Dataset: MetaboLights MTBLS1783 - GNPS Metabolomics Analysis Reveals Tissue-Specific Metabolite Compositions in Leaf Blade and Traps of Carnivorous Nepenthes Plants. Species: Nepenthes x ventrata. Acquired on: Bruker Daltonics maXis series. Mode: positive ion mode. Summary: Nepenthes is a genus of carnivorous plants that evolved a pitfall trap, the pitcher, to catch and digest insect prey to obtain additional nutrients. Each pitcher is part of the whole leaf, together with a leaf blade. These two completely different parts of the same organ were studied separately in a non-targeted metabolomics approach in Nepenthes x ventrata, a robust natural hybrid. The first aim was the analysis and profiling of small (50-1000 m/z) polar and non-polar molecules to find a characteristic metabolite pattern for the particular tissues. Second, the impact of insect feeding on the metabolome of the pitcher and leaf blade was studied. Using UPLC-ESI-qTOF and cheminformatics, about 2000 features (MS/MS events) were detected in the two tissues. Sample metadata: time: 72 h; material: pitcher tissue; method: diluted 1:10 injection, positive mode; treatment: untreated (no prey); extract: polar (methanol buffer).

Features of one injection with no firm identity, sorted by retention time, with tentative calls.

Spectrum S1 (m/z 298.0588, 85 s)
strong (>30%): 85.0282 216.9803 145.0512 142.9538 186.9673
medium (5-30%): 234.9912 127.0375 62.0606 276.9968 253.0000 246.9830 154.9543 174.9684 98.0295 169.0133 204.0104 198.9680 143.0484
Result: By mass alone: 85.0282 C4H5O2+, 62.0606 C2H8NO+. No confident formula. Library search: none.

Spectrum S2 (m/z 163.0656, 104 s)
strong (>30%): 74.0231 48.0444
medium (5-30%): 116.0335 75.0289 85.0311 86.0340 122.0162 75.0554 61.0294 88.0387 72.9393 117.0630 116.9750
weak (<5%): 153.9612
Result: By mass alone: 88.0387 C3H6NO2+, 75.0554 C2H7N2O+. No confident formula. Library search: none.

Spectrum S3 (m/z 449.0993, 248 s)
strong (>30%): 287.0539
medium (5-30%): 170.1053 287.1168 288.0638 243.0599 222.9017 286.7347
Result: Ranked ion formulas (unconfirmed): C20H21N2O8S+ (82% of fragment height). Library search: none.
